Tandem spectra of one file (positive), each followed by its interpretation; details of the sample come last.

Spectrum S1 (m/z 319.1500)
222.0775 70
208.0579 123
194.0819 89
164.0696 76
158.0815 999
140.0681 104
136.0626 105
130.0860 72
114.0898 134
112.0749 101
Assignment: Tentative composition C13H23N2O7+. Confidence 0.69. Eluted at 0.3 min.
Peak formulas, by exact mass: 194.0819 C10H12NO3+; 164.0696 C9H10NO2+; 158.0815 C7H12NO3+; 136.0626 C7H8N2O+•; 130.0860 C6H12NO2+; 112.0749 C6H10NO+

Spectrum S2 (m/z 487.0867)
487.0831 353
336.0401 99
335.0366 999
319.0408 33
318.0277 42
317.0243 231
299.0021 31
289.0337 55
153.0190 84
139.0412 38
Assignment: Tentative composition C21H20NaO12+. Confidence 0.83. Eluted at 0.5 min.
Peak formulas, by exact mass: 487.0831 C21H20NaO12+ precursor; 317.0243 C13H10NaO8+; 289.0337 C14H9O7+

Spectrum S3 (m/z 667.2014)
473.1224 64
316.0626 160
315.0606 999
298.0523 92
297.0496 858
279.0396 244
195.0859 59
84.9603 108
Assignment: Tentative formulas, best first: C32H37ClN2NaO10+ (93% of fragment height). Eluted at 2.2 min.

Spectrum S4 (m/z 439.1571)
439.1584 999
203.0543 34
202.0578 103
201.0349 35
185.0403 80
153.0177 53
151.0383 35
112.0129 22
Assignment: Composition C19H28NaO10+; not identified further. Confidence 0.99. Eluted at 2.9 min.
Peak formulas, by exact mass: 439.1584 C19H28NaO10+ precursor; 203.0543 C8H11O6+; 201.0349 C6H10NaO6+; 185.0403 C6H10NaO5+; 153.0177 C7H5O4+; 151.0383 C8H7O3+

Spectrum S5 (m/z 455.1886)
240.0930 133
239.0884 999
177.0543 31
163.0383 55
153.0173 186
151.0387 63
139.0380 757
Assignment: Tentative composition C20H32NaO10+. Confidence 0.69. Eluted at 3.5 min.
Peak formulas, by exact mass: 239.0884 C10H16NaO5+; 163.0383 C9H7O3+; 153.0173 C7H5O4+; 151.0387 C8H7O3+; 139.0380 C7H7O3+

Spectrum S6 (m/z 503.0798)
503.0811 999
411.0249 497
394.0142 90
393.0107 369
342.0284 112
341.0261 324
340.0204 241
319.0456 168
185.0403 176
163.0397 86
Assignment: Composition C21H20NaO13+; not identified further. Eluted at 3.6 min.

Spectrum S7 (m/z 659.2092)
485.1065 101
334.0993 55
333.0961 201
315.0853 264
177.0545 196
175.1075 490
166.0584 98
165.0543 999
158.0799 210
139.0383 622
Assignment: Tentative composition C31H35N2O14+. Confidence 0.74. Eluted at 3.8 min.
Peak formulas, by exact mass: 485.1065 C24H21O11+; 333.0961 C17H17O7+; 315.0853 C17H15O6+; 177.0545 C10H9O3+; 175.1075 C7H15N2O3+; 165.0543 C9H9O3+; 158.0799 C7H12NO3+; 139.0383 C7H7O3+

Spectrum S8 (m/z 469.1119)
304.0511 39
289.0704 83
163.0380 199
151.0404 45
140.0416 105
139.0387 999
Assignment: [M+H]+ of C24H20O10; best candidate, uncertain: Epigallocatechin 3-O-caffeate, O=C(C=Cc1ccc(O)c(O)c1)OC1Cc2c(O)cc(O)cc2OC1c1cc(O)c(O)c(O)c1. Likely class: Flavonoids. Confidence 0.52. Eluted at 3.9 min.
Peak formulas, by exact mass: 289.0704 C15H13O6+; 163.0380 C9H7O3+; 139.0387 C7H7O3+
Chance of each structure for C24H20O10 [M+H]+: Epigallocatechin 3-O-caffeate, O=C(C=Cc1ccc(O)c(O)c1)OC1Cc2c(O)cc(O)cc2OC1c1cc(O)c(O)c(O)c1: 0.52; not listed: 0.48

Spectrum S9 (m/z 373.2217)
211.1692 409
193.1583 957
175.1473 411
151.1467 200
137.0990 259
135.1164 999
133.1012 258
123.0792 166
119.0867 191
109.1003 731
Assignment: C19H33O7+; most likely C19H32O7 as [M+H]+. No structure assigned. Likely class: Fatty Acyls. Confidence 0.97. Eluted at 4.0 min.
Peak formulas, by exact mass: 211.1692 C13H23O2+; 193.1583 C13H21O+; 175.1473 C13H19+; 151.1467 C11H19+; 135.1164 C10H15+; 133.1012 C10H13+; 123.0792 C8H11O+; 109.1003 C8H13+
Chance of each structure for C19H32O7 [M+H]+: CC1=CC(=O)CC(C)(C)C1CCC(C)OC1OC(CO)C(O)C(O)C1O: 0.12; not listed: 0.88

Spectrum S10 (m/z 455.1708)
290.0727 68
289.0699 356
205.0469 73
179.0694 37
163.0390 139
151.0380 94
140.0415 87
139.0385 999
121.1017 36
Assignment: Tentative composition C25H27O8+. Confidence 0.76. Eluted at 4.4 min.
Peak formulas, by exact mass: 289.0699 C15H13O6+; 163.0390 C9H7O3+; 151.0380 C8H7O3+; 139.0385 C7H7O3+

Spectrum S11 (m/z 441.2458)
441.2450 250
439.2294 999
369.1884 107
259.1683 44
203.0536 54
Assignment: C21H38NaO8+; most likely C21H38O8 as [M+Na]+. No structure assigned. Eluted at 4.4 min.

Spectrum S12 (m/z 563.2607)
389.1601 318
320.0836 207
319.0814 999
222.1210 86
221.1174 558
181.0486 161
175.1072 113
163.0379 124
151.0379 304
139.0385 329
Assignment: Tentative formulas, best first: C31H40NaO8+ (92% of fragment height). Eluted at 4.5 min.

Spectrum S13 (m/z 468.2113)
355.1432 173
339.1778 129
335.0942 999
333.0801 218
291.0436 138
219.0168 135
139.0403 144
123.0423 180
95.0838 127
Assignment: Tentative formulas, best first: C21H36NNaO7P+ (91% of fragment height). Eluted at 4.7 min.

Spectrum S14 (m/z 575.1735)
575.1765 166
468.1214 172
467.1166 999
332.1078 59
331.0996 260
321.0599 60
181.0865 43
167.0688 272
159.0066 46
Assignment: [M+Na]+ of C26H32O13; probably benzyl 2-neohesperidosyloxy-6-hydroxybenzoate, CC1OC(OC2C(Oc3cccc(O)c3C(=O)OCc3ccccc3)OC(CO)C(O)C2O)C(O)C(O)C1O or a near isomer. Likely class: Organooxygen compounds. Confidence 0.78. Eluted at 4.7 min.
Peak formulas, by exact mass: 575.1765 C26H32NaO13+ precursor; 321.0599 C15H13O8+; 181.0865 C10H13O3+; 167.0688 C9H11O3+
Chance of each structure for C26H32O13 [M+Na]+: benzyl 2-neohesperidosyloxy-6-hydroxybenzoate, CC1OC(OC2C(Oc3cccc(O)c3C(=O)OCc3ccccc3)OC(CO)C(O)C2O)C(O)C(O)C1O: 0.11; not listed: 0.89

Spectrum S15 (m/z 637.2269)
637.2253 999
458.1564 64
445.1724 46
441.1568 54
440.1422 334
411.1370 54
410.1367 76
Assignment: Tentative formulas, best first: C38H39O5P2+ (100% of fragment height). Eluted at 4.8 min.

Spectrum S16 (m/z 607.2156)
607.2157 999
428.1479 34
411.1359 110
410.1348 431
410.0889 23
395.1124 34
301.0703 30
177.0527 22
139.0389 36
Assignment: C31H36NaO11+; most likely C31H36O11 as [M+Na]+. No structure assigned. Likely class: Furanoid lignans. Confidence 0.94. Eluted at 4.8 min.
Peak formulas, by exact mass: 607.2157 C31H36NaO11+ precursor; 395.1124 C22H19O7+; 301.0703 C16H13O6+; 177.0527 C8H10NaO3+; 139.0389 C7H7O3+
Chance of each structure for C31H36O11 [M+Na]+: buddlenol B, COc1cc(C(O)C(CO)Oc2c(OC)cc(C3Oc4c(OC)cc(C=CCO)cc4C3CO)cc2OC)ccc1O: 0.25; Hedyotol C, COc1cc(C(O)C(CO)Oc2c(OC)cc(C3OCC4C(c5ccc(O)c(OC)c5)OCC34)cc2OC)ccc1O: 0.23; not listed: 0.52

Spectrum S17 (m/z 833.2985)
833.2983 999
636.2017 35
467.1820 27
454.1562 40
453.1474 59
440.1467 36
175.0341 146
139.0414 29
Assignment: Tentative composition C42H50NaO16+. Confidence 0.85. Eluted at 5.0 min.

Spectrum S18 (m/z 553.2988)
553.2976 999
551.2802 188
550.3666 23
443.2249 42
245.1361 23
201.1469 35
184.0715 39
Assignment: Tentative formulas, best first: C29H45O10+ (89% of fragment height). Eluted at 5.8 min.

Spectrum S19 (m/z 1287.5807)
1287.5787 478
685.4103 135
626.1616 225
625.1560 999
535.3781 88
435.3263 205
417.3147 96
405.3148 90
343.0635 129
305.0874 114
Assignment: Tentative composition C63H92NaO26+. Another ion of the same compound would help confirm this. Some main peaks are unassigned, so the spectrum may be mixed. Eluted at 6.0 min.

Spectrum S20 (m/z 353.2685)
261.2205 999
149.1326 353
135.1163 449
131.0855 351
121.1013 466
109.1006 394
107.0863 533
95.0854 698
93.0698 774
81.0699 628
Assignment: A weak lead: MG 18:3, C21H36O4, [M+H]+. Confidence 0.57. Eluted at 6.8 min.
Peak formulas, by exact mass: 261.2205 C18H29O+; 149.1326 C11H17+; 135.1163 C10H15+; 131.0855 C10H11+; 121.1013 C9H13+; 109.1006 C8H13+; 107.0863 C8H11+; 95.0854 C7H11+; 93.0698 C7H9+; 81.0699 C6H9+

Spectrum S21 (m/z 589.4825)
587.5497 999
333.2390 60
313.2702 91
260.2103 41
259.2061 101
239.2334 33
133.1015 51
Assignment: Tentative composition C37H65O5+. Some main peaks are unassigned, so the spectrum may be mixed. Eluted at 9.1 min.

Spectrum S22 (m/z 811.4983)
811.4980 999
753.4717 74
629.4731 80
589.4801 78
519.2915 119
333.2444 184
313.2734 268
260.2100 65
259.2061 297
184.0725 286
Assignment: Unknown. Eluted at 9.2 min.

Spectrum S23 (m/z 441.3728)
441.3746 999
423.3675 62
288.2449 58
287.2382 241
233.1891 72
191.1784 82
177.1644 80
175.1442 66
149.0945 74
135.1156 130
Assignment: Composition C30H49O2+; not identified further. Likely class: Prenol lipids. Confidence 1.00. Eluted at 9.4 min.
Peak formulas, by exact mass: 441.3746 C30H49O2+ precursor; 288.2449 C20H32O+•; 233.1891 C16H25O+; 191.1784 C14H23+; 177.1644 C13H21+; 149.0945 C10H13O+; 135.1156 C10H15+

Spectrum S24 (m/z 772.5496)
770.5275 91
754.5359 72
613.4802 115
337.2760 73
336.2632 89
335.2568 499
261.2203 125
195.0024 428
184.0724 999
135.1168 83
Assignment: Probably PC 34:3;O, C42H78NO9P, as [M+H]+. This scan alone may not settle the call. Confidence 0.79. Eluted at 9.5 min.
Peak formulas, by exact mass: 754.5359 C42H77NO8P+; 336.2632 C17H39NO3P+; 335.2568 C21H35O3+; 261.2203 C18H29O+; 184.0724 C5H15NO4P+; 135.1168 C10H15+

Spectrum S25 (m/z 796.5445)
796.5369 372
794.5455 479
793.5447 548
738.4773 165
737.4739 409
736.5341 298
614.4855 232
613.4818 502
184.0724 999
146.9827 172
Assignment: Tentative composition C42H80NNaO9P+. Confidence 0.60. Eluted at 9.9 min.
Peak formulas, by exact mass: 796.5369 C42H80NNaO9P+ precursor; 737.4739 C39H71NaO9P+; 146.9827 C4H4O4P+

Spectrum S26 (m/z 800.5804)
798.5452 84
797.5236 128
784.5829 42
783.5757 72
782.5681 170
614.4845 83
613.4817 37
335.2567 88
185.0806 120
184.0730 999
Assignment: Probably PC 36:3;O, C44H82NO9P, as [M+H]+. Confidence 0.82. Eluted at 10.0 min.
Peak formulas, by exact mass: 782.5681 C44H81NO8P+; 614.4845 C35H69NO5P+; 335.2567 C21H35O3+; 185.0806 C9H13O4+; 184.0730 C5H15NO4P+

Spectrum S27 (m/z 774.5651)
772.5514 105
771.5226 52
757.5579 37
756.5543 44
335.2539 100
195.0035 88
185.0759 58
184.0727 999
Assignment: C42H81NO9P+; most likely C42H80NO9P as [M+H]+. No structure assigned. Likely class: Glycerophospholipids. Confidence 0.72. Eluted at 10.1 min.
Peak formulas, by exact mass: 756.5543 C42H79NO8P+; 195.0035 C5H8O6P+; 184.0727 C5H15NO4P+

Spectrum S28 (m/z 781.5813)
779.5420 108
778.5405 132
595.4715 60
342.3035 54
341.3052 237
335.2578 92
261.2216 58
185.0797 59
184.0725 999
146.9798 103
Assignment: C44H82N2O7P+; most likely C44H81N2O7P as [M+H]+. No structure assigned. Confidence 0.73. Eluted at 10.7 min.
Peak formulas, by exact mass: 261.2216 C18H29O+; 185.0797 C9H13O4+; 184.0725 C5H15NO4P+

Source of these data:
Source: Camellia sinensis
MS platform: maXis
Preparation in this study: Tea brewed in hot water or dry leaves extracted in ethanol-water (FoodOmics protocol); C18 reversed-phase UHPLC, Bruker maXis Impact HD, ESI positive mode, MS and MS/MS.
Extract: ethanol-water (19:1)
Treatment: no brewing (dry leaves)
Brand: Salada
Strain: Green tea
Method: C18 RP-UHPLC, maXis Impact HD, ESI positive
Material: dry tea leaves
Project: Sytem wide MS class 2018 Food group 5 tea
Tags: tea, food, GFOP
